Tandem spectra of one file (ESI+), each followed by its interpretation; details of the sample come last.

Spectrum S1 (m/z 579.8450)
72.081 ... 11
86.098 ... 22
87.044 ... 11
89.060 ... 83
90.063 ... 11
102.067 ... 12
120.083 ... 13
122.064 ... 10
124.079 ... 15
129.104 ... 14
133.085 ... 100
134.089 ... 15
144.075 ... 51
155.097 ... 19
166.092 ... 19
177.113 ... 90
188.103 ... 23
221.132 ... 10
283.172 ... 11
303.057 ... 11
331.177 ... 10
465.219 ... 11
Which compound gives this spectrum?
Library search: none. No formula scored well. Small ions: 133.085 C6H13O3+, 89.060 C4H9O2+, 87.044 C4H7O2+, 72.081 C4H10N+. RT 247 s.

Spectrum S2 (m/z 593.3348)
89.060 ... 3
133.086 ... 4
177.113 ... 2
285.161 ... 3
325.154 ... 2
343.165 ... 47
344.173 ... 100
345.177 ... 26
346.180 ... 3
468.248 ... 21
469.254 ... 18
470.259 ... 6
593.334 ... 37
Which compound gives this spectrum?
Likely formula C33H44N4O6 ([M+H]+, ion C33H45N4O6+). (p = 0.73). RT 248 s.
Possible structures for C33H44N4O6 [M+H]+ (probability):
  CCC1=C(C)C(Cc2[nH]c(C=C3N=C(CC4NC(=O)C(C)C4CC)C(C)=C3CCC(=O)O)c(CCC(=O)O)c2C)NC1=O (in silico) (0.16)
  not listed (0.84)
Peak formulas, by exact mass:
  343.165: C19H23N2O4+
  344.173: C19H24N2O4+•
  468.248: C26H34N3O5+ (C7H11NO lost)
  593.334: C33H45N4O6+ (precursor)

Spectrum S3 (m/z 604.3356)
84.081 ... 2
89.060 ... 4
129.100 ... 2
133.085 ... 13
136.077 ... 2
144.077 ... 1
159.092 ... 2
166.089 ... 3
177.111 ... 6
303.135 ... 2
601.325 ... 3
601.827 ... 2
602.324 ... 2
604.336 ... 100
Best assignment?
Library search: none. No formula scored well. Small ions: 144.077 C5H10N3O2+, 133.085 C6H13O3+. RT 249 s.

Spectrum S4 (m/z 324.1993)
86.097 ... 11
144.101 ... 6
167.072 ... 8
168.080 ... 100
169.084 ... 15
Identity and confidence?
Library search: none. Formula candidates: C18H30NO2S+, score 0.29. RT 250 s.

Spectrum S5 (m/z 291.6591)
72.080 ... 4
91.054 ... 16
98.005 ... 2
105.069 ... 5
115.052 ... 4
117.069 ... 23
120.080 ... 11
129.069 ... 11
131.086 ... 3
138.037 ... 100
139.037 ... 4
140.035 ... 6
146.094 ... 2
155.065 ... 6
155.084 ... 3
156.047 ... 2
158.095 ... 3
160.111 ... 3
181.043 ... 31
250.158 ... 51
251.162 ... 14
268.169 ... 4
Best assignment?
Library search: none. No formula scored well. Small ions: 91.054 C7H7+. RT 251 s.

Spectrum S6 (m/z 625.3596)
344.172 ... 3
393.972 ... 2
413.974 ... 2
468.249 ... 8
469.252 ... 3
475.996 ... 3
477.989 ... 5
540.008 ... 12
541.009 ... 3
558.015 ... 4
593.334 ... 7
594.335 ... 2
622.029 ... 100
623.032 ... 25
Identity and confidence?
The ion is C34H49N4O7+. This scan alone may not settle the call. Much of the strong signal is not assigned to this ion. RT 254 s.

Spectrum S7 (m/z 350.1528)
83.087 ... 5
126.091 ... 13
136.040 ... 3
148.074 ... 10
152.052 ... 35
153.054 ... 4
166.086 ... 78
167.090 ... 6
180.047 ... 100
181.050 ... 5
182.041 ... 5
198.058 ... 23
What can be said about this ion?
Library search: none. Formula candidates: C17H24N3O3S+, score 0.45. Small ions: 126.091 C7H12NO+. RT 263 s.

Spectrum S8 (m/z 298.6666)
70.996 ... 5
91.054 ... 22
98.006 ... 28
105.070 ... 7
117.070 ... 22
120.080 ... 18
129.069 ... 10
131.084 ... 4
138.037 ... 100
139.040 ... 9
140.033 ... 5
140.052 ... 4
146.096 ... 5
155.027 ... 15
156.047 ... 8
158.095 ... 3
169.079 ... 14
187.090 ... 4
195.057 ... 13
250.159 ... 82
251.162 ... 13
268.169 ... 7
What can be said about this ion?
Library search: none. No formula scored well. Small ions: 91.054 C7H7+. RT 264 s.

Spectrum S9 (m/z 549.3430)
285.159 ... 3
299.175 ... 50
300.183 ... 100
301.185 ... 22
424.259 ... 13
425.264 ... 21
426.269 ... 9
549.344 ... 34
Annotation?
Likely formula C32H44N4O4 ([M+H]+, ion C32H45N4O4+). This scan alone may not settle the call. (p = 0.89). RT 274 s.
Peak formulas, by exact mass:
  299.175: C18H23N2O2+
  300.183: C18H24N2O2+•
  424.259: C25H34N3O3+ (C7H11NO lost)
  549.344: C32H45N4O4+ (precursor)

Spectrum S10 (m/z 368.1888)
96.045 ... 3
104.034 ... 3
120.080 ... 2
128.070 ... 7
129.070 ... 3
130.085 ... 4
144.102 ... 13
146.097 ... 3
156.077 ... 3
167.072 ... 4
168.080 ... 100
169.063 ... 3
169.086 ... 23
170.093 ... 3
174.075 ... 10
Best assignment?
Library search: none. Formula candidates: C19H30NO4S+, score 0.66. If right, neutral C19H29NO4S, [M+H]+. Assuming C19H30NO4S+: fragments: 174.075 C7H12NO4+, 168.080 C12H10N+, 144.102 C7H14NO2+, 130.085 C6H12NO2+, 128.070 C6H10NO2+. RT 278 s.

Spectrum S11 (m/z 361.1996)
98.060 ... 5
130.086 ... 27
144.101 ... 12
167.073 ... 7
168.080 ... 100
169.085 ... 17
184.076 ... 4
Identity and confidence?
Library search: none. No formula scored well. Small ions: 144.101 C7H14NO2+, 130.086 C6H12NO2+. RT 281 s.

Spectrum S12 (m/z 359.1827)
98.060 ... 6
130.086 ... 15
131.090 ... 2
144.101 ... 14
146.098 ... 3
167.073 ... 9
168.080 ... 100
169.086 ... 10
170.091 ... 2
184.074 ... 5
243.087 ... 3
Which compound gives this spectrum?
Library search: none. No formula scored well. Small ions: 144.101 C7H14NO2+, 130.086 C6H12NO2+, 98.060 C5H8NO+. RT 283 s.

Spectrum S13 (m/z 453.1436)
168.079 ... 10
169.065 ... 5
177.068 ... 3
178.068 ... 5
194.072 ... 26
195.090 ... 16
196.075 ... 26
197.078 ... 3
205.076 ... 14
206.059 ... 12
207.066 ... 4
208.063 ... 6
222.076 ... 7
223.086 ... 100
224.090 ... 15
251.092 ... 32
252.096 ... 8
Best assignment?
Tentatively CCCCc1nc(Cl)c(C(=O)O)n1Cc1ccc(-c2ccc(O)cc2-c2nn[nH]n2)cc1 or a related isomer (C22H21ClN6O3, [M+H]+). (p = 0.52). RT 285 s.
Possible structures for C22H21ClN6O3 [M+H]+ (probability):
  CCCCc1nc(Cl)c(C(=O)O)n1Cc1ccc(-c2ccccc2-c2nn[nH]n2)c(O)c1 (in silico) (0.09)
  CCCCc1nc(Cl)c(C(=O)O)n1Cc1ccc(-c2ccc(O)cc2-c2nn[nH]n2)cc1 (0.08)
  CCCCc1nc(Cl)c(C(=O)O)n1Cc1ccc(-c2cc(O)ccc2-c2nn[nH]n2)cc1 (in silico) (0.04)
  not listed (0.79)
Peak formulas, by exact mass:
  169.065: C12H9O+
  194.072: C11H13ClN+
  196.075: C13H10NO+
  205.076: C14H9N2+
  206.059: C14H8NO+
  208.063: C10H11ClN3+
  223.086: C14H11N2O+
  251.092: C14H11N4O+

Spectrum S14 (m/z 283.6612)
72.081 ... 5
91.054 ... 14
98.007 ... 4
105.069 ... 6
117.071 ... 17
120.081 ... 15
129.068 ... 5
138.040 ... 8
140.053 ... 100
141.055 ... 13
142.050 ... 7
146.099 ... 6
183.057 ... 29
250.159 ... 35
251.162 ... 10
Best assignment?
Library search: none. No formula scored well. Small ions: 72.081 C4H10N+. RT 285 s.

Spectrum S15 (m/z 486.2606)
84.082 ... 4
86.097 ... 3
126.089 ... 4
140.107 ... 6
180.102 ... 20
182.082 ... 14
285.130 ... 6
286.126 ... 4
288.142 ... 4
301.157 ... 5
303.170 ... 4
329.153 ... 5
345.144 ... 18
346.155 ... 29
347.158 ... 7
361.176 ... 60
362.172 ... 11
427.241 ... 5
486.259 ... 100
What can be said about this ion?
Likely formula C26H35N3O6 ([M+H]+, ion C26H36N3O6+). RT 285 s.

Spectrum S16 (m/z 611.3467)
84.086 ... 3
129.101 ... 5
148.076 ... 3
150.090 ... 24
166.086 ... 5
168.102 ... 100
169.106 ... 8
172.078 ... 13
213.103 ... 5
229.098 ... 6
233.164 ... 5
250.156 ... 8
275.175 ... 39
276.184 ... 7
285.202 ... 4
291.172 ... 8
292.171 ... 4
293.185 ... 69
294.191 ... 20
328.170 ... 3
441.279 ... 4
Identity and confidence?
Likely formula C33H46N4O7 ([M+H]+, ion C33H47N4O7+). (p = 0.81). RT 288 s.
Peak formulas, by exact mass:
  150.090: C9H12NO+
  166.086: C9H12NO2+
  168.102: C9H14NO2+
  229.098: C13H13N2O2+
  233.164: C14H21N2O+
  275.175: C16H23N2O2+
  293.185: C16H25N2O3+

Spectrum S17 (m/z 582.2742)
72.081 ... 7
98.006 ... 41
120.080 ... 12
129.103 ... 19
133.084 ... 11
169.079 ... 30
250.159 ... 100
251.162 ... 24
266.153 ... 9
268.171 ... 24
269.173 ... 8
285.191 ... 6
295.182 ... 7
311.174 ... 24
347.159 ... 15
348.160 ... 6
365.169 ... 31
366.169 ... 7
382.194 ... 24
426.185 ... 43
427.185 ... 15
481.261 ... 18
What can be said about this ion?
[M+H]+ of C30H39N5O5S; best candidate, uncertain: CNC(=O)NC(C(=O)NC(Cc1ccccc1)CC(O)C(Cc1ccccc1)NC(=O)OCc1cncs1)C(C)C. Likely class: Carboxylic acids and derivatives. (p = 0.64). RT 294 s.
Possible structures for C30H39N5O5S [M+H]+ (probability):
  CNC(=O)NC(C(=O)NC(Cc1ccccc1)CC(O)C(Cc1ccccc1)NC(=O)OCc1cncs1)C(C)C (0.64)
  not listed (0.36)
Peak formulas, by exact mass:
  72.081: C4H10N+
  98.006: C4H4NS+
  120.080: C8H10N+
  129.103: C6H13N2O+
  169.079: C8H13N2S+
  268.171: C13H24N4S+•
  285.191: C13H25N4O3+
  347.159: C18H23N2O5+
  366.169: C22H24NO4+
  382.194: C22H28N3OS+
  426.185: C25H30O4S+•
  481.261: C27H37N4O2S+ (C3H3NO3 lost)

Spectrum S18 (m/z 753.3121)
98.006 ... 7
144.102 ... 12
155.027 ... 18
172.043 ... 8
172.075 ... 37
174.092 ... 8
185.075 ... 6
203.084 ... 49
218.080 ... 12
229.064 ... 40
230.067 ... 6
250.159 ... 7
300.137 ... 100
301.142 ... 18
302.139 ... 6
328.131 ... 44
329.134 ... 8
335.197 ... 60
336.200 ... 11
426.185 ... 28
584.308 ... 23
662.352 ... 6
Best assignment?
[M+H]+ of C37H48N6O7S2; best candidate, uncertain: CC(C)C(NC(=O)N(C)Cc1csc(C(C)(O)CO)n1)C(=O)NC(Cc1ccccc1)CC(O)C(Cc1ccccc1)NC(=O)OCc1cncs1. (p = 0.59). RT 297 s.
Possible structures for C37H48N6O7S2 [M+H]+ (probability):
  CC(C)C(NC(=O)N(C)Cc1csc(C(C)(O)CO)n1)C(=O)NC(Cc1ccccc1)CC(O)C(Cc1ccccc1)NC(=O)OCc1cncs1 (0.59)
  CC(C)C(NC(=O)N(C)Cc1csc(C(C)(C)OO)n1)C(=O)NC(Cc1ccccc1)CC(O)C(Cc1ccccc1)NC(=O)OCc1cncs1 (0.08)
  not listed (0.33)
Peak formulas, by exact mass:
  98.006: C4H4NS+
  144.102: C7H14NO2+
  155.027: C6H7N2OS+
  172.043: C7H10NO2S+
  172.075: C11H10NO+
  174.092: C11H12NO+
  185.075: C8H13N2OS+
  203.084: C8H15N2O2S+
  218.080: C12H12NO3+
  250.159: C18H20N+
  662.352: C36H48N5O7+ (CHNS2 lost)

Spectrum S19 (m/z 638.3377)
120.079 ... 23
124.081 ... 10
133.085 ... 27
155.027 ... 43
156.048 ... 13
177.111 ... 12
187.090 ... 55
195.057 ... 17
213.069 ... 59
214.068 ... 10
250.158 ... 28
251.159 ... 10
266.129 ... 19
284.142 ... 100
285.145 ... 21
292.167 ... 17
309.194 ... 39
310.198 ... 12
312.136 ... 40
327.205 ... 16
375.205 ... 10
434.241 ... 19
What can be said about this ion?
Likely formula C34H47N5O5S ([M+H]+, ion C34H48N5O5S+). Likely class: Carboxylic acids and derivatives. (p = 0.80). RT 298 s.
Possible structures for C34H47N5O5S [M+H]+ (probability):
  CC(=O)NC(Cc1ccccc1)C(O)CC(Cc1ccccc1)NC(=O)C(NC(=O)N(C)Cc1csc(C(C)(C)O)n1)C(C)C (in silico) (0.12)
  CC(=O)NC(Cc1ccccc1)CC(O)C(Cc1ccccc1)NC(=O)C(NC(=O)N(C)Cc1csc(C(C)(C)O)n1)C(C)C (in silico) (0.04)
  not listed (0.84)
Peak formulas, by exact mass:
  155.027: C6H7N2OS+
  156.048: C7H10NOS+
  187.090: C8H15N2OS+
  195.057: C9H11N2OS+
  214.068: C13H12NS+
  434.241: C18H36N5O5S+

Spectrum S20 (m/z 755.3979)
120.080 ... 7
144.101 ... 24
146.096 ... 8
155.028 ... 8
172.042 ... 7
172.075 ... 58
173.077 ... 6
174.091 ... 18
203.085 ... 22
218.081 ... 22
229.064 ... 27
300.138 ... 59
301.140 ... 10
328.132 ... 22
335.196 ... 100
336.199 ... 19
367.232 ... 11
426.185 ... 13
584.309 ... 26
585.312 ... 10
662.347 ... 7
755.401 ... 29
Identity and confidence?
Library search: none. No formula scored well. Small ions: 174.091 C11H12NO+, 146.096 C10H12N+. RT 299 s.

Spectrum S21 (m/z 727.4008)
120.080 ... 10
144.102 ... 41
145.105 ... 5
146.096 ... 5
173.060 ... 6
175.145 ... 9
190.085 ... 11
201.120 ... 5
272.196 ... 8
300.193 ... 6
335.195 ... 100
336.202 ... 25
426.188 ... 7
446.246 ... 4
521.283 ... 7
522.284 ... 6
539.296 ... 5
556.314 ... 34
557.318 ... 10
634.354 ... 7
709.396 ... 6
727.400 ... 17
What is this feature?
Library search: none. No formula scored well. Small ions: 144.102 C7H14NO2+, 120.080 C8H10N+. RT 301 s.

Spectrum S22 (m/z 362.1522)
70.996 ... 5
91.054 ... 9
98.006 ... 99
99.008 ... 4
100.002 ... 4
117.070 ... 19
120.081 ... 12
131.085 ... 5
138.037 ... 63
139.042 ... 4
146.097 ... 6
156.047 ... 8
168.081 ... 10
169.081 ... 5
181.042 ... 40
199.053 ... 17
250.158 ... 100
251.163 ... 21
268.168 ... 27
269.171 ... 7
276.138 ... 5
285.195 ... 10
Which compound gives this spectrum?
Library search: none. No formula scored well. Small ions: 131.085 C10H11+, 120.081 C8H10N+, 117.070 C9H9+, 91.054 C7H7+. RT 302 s.

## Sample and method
Source: Homo sapiens
Instrument: maXis
Preparation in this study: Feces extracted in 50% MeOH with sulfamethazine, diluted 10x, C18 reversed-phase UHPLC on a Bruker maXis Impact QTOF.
Sample: material: feces; method: C18 RP-UHPLC, Bruker maXis Impact; extract: 50% methanol; treatment: with buffer; clinical group: HIV infection with opioid and methamphetamine addiction
Project: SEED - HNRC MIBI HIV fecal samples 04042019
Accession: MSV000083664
